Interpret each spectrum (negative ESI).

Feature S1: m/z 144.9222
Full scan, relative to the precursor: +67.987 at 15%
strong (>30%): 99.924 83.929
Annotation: Likely metal adduct ion. This scan alone may not settle the call. Confidence 0.75. RT 688 s. Energy setting: 15.

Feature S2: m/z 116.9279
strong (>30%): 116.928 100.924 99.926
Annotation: Likely inorganic or metal-containing ion. This scan alone may not settle the call. Confidence 0.78. RT 693 s. Energy setting: 15.

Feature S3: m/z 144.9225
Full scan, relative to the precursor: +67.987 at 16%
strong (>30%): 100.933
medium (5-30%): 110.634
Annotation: Likely inorganic or metal-containing ion. This scan alone may not settle the call. Confidence 0.78. RT 696 s. Energy setting: 15.

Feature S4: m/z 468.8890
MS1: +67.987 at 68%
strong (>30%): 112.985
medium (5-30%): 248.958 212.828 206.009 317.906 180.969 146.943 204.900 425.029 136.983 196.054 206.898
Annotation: Likely inorganic or metal-containing ion. This scan alone may not settle the call. Confidence 0.78. RT 709 s. Energy setting: 15.

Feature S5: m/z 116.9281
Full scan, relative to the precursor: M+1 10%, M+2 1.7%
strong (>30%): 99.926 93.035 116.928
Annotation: Likely inorganic or metal-containing ion. This scan alone may not settle the call. Confidence 0.78. RT 714 s. Energy setting: 15.

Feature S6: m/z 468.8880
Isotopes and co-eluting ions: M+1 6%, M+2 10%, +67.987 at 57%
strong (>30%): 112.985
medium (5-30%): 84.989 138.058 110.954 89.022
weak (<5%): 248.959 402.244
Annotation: Likely inorganic or metal-containing ion. This scan alone may not settle the call. Confidence 0.78. RT 749 s. Energy setting: 15.

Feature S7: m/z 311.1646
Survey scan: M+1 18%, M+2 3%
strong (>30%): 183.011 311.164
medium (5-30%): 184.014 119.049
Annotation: Best ion formula, uncertain: C20H23O3-. This scan alone may not settle the call. Much of the strong signal is not assigned to this ion. RT 768 s. Energy setting: 15.

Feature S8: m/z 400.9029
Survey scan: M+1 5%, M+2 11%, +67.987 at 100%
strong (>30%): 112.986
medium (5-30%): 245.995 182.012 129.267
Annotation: Reads as salt cluster ion (C3H8O11F3P2NaK-). This scan alone may not settle the call. Confidence 0.92. RT 789 s. Energy setting: 15.

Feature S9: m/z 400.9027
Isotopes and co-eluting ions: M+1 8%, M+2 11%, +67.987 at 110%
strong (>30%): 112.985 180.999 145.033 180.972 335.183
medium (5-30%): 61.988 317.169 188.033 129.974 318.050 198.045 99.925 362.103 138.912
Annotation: Reads as salt cluster ion (C3H8O11F3P2NaK-). This scan alone may not settle the call. Confidence 0.92. RT 798 s. Energy setting: 15.

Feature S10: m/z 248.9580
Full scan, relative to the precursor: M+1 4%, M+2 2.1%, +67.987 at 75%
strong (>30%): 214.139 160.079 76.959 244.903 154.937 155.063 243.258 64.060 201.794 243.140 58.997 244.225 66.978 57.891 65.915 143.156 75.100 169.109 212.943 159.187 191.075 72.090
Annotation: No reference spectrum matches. No formula scored well. RT 800 s. Energy setting: 15.

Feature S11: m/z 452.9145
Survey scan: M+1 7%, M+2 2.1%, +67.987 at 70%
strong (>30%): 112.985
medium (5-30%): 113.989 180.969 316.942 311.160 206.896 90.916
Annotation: Likely inorganic or metal-containing ion. Confidence 0.80. RT 802 s. Energy setting: 15.

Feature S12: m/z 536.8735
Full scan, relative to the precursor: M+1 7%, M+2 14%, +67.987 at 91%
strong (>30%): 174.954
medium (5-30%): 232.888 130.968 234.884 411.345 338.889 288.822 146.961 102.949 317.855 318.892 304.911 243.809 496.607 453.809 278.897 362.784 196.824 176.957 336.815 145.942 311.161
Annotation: Likely inorganic or metal-containing ion. This scan alone may not settle the call. Confidence 0.78. RT 806 s. Energy setting: 15.

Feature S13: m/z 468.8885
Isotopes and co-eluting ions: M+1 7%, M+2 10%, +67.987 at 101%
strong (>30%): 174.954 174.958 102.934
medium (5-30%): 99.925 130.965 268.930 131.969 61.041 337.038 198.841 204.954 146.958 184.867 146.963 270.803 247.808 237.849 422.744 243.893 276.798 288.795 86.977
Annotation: Likely inorganic or metal-containing ion. This scan alone may not settle the call. Confidence 0.77. RT 807 s. Energy setting: 15.

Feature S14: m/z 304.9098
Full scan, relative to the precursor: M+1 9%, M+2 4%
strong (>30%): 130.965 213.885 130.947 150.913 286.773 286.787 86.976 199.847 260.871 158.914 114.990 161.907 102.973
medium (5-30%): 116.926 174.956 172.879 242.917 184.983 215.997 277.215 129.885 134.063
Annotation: Likely inorganic or metal-containing ion. This scan alone may not settle the call. Confidence 0.78. RT 810 s. Energy setting: 15.

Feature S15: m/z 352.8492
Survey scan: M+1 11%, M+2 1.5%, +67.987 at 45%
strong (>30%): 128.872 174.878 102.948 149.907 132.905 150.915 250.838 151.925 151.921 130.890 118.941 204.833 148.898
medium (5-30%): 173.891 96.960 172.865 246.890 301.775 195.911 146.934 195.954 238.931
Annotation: Likely inorganic or metal-containing ion. This scan alone may not settle the call. Confidence 0.78. RT 820 s. Energy setting: 15.

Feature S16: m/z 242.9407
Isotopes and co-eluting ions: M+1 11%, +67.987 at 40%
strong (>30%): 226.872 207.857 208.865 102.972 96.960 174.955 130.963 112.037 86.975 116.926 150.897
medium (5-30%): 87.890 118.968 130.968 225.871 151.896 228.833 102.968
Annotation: Likely inorganic or metal-containing ion. This scan alone may not settle the call. Confidence 0.78. RT 821 s. Energy setting: 15.

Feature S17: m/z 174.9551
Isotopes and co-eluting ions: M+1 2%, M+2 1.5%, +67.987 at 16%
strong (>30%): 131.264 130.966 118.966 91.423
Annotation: Likely inorganic or metal-containing ion. This scan alone may not settle the call. Confidence 0.78. RT 825 s. Energy setting: 15.

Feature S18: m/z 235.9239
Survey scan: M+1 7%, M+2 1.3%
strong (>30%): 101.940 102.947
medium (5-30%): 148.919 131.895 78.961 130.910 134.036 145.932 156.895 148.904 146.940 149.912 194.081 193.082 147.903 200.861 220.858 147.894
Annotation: Likely inorganic or metal-containing ion. Confidence 0.80. RT 826 s. Energy setting: 15.

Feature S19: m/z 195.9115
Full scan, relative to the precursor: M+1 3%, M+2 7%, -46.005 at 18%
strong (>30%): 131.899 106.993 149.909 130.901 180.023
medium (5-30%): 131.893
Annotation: Ion formula C5HCl3NO-; adduct and structure open. This scan alone may not settle the call. Much of the strong signal is not assigned to this ion. RT 826 s. Energy setting: 15.

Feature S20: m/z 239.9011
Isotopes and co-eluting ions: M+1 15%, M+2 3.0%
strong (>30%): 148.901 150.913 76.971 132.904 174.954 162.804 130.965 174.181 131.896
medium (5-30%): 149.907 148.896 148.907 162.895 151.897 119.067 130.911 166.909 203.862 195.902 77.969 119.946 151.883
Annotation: Likely inorganic or metal-containing ion. This scan alone may not settle the call. Confidence 0.78. RT 828 s. Energy setting: 15.

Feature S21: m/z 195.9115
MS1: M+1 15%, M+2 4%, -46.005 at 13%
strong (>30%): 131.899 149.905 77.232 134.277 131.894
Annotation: Ion formula C5HCl3NO-; adduct and structure open. This scan alone may not settle the call. Much of the strong signal is not assigned to this ion. RT 834 s. Energy setting: 15.

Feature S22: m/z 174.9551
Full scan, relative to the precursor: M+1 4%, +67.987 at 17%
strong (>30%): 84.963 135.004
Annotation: Likely inorganic or metal-containing ion. This scan alone may not settle the call. Confidence 0.78. RT 848 s. Energy setting: 15.

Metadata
Instrument: Waters SYNAPT G2-S
